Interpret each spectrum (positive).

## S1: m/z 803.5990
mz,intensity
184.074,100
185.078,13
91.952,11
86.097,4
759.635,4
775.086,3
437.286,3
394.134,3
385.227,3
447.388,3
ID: Likely the lipid PC 36:2;O (C44H84NO9P, [M+H]+). The selected precursor is its M+1 isotope peak. (p = 0.84). RT = 8.6 min Collision energy 27.5.

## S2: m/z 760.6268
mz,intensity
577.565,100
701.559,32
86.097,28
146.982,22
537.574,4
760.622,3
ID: Mass differences fit C3H9N to 701.559. No formula scored well. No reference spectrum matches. RT = 8.7 min Collision energy 27.5.

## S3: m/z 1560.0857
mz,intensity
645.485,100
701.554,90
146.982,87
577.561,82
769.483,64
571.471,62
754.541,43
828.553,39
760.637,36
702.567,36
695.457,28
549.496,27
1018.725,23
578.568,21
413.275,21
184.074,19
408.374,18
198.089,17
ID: Best ion formula, uncertain: C88H157N2O16P2+. Another ion of the same compound would help confirm this. Some main peaks are unassigned, so the spectrum may be mixed. RT = 8.7 min Collision energy 27.5.

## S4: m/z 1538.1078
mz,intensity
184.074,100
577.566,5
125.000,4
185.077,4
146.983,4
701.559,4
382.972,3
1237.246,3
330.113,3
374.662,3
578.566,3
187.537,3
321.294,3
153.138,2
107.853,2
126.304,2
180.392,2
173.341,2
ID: Likely the lipid PC 34:2 (C42H80NO8P, [2M+Na]+). Another ion of the same compound would help confirm this. (p = 0.77). RT = 8.7 min Collision energy 27.5.

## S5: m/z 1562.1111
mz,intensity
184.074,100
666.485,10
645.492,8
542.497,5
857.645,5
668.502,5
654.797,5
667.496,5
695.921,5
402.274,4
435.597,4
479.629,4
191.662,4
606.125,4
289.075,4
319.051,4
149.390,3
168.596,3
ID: Best ion formula, uncertain: C86H160N2NaO16P2+. RT = 8.5 min Collision energy 27.5.
Assigned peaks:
  402.274 = C19H42NNaO4P+

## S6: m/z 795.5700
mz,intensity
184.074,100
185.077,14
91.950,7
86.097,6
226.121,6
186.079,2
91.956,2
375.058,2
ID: Best ion formula, uncertain: C45H81NO8P+. RT = 8.7 min Collision energy 27.5.

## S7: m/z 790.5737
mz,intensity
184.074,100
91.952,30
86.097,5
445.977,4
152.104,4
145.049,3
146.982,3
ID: Best ion formula, uncertain: C46H81NO7P+. Class: Glycerophospholipids. (p = 0.72). RT = 8.5 min Collision energy 27.5.
Assigned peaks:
  86.097 = C5H12N+
  184.074 = C5H15NO4P+

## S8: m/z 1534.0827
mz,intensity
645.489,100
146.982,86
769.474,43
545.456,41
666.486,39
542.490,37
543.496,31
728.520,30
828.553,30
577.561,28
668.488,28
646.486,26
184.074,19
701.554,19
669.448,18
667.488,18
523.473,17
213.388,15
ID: Best ion formula, uncertain: C84H156N2NaO16P2+. Another ion of the same compound would help confirm this. Some main peaks are unassigned, so the spectrum may be mixed. RT = 8.6 min Collision energy 27.5.

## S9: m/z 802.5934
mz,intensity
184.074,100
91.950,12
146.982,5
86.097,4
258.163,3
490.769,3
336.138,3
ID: Likely the lipid PC 36:2;O (C44H84NO9P, [M+H]+). This scan alone may not settle the call. (p = 0.87). RT = 8.7 min Collision energy 27.5.
Assigned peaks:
  86.097 = C5H12N+
  184.074 = C5H15NO4P+

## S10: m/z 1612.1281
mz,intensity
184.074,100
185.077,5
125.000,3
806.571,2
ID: Likely the lipid PC 38:6 (C46H80NO8P, [2M+H]+). Another ion of the same compound would help confirm this. (p = 0.79). RT = 8.5 min Collision energy 27.5.
Assigned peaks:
  184.074 = C5H15NO4P+

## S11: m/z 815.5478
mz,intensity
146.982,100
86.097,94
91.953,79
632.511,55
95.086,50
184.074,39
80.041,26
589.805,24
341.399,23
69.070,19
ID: No formula scored well. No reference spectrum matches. RT = 8.7 min Collision energy 27.5.

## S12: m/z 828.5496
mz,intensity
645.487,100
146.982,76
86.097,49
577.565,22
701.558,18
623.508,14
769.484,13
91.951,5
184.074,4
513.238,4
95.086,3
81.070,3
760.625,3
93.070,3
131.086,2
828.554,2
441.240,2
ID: Likely formula C46H80NO8P ([M+Na]+, ion C46H80NNaO8P+). (p = 0.85). RT = 8.7 min Collision energy 27.5.
Assigned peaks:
  86.097 = C5H12N+
  146.982 = C2H5NaO4P+
  623.508 = C41H67O4+
  769.484 = C43H71NaO8P+ (loss of C3H9N)
  828.554 = precursor

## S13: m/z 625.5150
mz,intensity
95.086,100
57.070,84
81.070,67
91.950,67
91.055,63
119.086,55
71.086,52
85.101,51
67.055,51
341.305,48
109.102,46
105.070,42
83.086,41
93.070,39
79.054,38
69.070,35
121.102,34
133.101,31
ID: Best ion formula, uncertain: C41H69O4+. (p = 0.59). RT = 8.5 min Collision energy 27.5.
Assigned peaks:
  57.070 = C4H9+
  67.055 = C5H7+
  69.070 = C5H9+
  71.086 = C5H11+
  79.054 = C6H7+
  81.070 = C6H9+
  83.086 = C6H11+
  85.101 = C6H13+
  91.055 = C7H7+
  93.070 = C7H9+
  95.086 = C7H11+
  105.070 = C8H9+
  109.102 = C8H13+
  119.086 = C9H11+
  121.102 = C9H13+
  133.101 = C10H13+
  341.305 = C21H41O3+

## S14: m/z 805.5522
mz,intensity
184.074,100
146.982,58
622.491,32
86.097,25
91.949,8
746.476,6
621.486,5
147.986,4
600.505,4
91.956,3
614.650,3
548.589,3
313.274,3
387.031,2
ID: Likely the lipid PC 38:7 (C46H78NO8P, [M+H]+). The selected precursor is its M+1 isotope peak. (p = 0.73). RT = 8.7 min Collision energy 27.5.

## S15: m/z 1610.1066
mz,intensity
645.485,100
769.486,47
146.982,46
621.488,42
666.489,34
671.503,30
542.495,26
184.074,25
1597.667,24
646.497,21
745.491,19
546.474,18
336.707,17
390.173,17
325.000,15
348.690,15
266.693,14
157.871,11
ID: Best ion formula, uncertain: C90H160N2NaO16P2+. Another ion of the same compound would help confirm this. Some main peaks are unassigned, so the spectrum may be mixed. RT = 8.5 min Collision energy 27.5.

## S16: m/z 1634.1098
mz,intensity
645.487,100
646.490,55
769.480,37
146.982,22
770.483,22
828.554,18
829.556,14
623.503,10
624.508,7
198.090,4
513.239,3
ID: Best ion formula, uncertain: C92H160N2NaO16P2+. Another ion of the same compound would help confirm this. Some main peaks are unassigned, so the spectrum may be mixed. RT = 8.5 min Collision energy 27.5.

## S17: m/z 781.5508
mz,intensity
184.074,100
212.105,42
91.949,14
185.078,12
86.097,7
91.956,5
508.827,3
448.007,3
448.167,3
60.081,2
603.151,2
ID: Best ion formula, uncertain: C44H79NO8P+. The selected precursor is its M+1 isotope peak. (p = 0.51). RT = 8.5 min Collision energy 27.5.

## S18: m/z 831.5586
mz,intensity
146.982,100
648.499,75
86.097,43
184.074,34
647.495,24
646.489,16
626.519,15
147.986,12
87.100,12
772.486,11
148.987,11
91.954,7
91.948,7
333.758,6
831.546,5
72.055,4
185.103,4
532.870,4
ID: Mass differences fit C3H9N to 772.486. No formula scored well. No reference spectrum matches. RT = 8.4 min Collision energy 27.5.

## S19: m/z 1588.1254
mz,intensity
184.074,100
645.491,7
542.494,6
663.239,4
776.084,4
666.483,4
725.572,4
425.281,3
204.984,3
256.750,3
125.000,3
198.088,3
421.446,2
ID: Best ion formula, uncertain: C90H161N2O16P2+. RT = 8.5 min Collision energy 27.5.
Assigned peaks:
  184.074 = C5H15NO4P+

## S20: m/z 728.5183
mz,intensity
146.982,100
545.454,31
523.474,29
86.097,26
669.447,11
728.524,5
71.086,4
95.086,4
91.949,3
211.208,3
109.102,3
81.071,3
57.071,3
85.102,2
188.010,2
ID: Likely formula C38H76NO8P ([M+Na]+, ion C38H76NNaO8P+). (p = 0.92). RT = 8.6 min Collision energy 27.5.
Assigned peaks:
  86.097 = C5H12N+
  146.982 = C2H5NaO4P+
  669.447 = C35H67NaO8P+ (loss of C3H9N)
  728.524 = precursor

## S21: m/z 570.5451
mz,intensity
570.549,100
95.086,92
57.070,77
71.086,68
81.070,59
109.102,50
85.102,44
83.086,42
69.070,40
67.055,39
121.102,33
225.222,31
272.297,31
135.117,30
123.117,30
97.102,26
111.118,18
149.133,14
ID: Ranked ion formulas (unconfirmed): C35H72NO4+ 0.86. If C35H72NO4+: fragment formulas: 272.297 C17H38NO+, 225.222 C15H29O+, 149.133 C11H17+, 135.117 C10H15+, 123.117 C9H15+, 121.102 C9H13+, 111.118 C8H15+, 109.102 C8H13+, 97.102 C7H13+, 95.086 C7H11+, 85.102 C6H13+, 83.086 C6H11+, 81.070 C6H9+, 71.086 C5H11+, 69.070 C5H9+, 67.055 C5H7+, 57.070 C4H9+. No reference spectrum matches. RT = 8.5 min Collision energy 27.5.

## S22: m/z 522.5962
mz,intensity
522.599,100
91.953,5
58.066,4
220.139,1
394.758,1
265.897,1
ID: Best ion formula, uncertain: C36H76N+. RT = 8.7 min Collision energy 27.5.

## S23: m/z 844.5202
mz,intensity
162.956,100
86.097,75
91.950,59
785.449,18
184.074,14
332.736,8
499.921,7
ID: Mass differences fit C3H9N to 785.449. No formula scored well. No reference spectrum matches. RT = 8.5 min Collision energy 27.5.

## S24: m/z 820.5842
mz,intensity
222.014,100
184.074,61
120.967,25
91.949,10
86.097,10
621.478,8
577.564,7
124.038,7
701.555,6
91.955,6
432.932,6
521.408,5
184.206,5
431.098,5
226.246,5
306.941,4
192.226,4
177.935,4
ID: The ion is C47H83NO8P+. The spectrum may be mixed. RT = 8.6 min Collision energy 27.5.

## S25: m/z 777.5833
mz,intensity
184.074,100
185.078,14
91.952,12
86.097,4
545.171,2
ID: A weak lead: PC 34:1;O, C42H82NO9P, [M+H]+. The selected precursor is its M+1 isotope peak. (p = 0.65). RT = 8.6 min Collision energy 27.5.

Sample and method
Acquired on: Thermo Q Exactive Orbitrap
Study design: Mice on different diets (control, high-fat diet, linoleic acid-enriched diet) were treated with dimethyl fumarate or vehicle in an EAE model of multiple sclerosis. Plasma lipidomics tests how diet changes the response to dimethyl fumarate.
Run type: pooled QC
This injection: material: Blood (plasma); chromatography: Reversed phase; Thermo Acclaim C30 (150 x 2.1mm,3um)
Dataset: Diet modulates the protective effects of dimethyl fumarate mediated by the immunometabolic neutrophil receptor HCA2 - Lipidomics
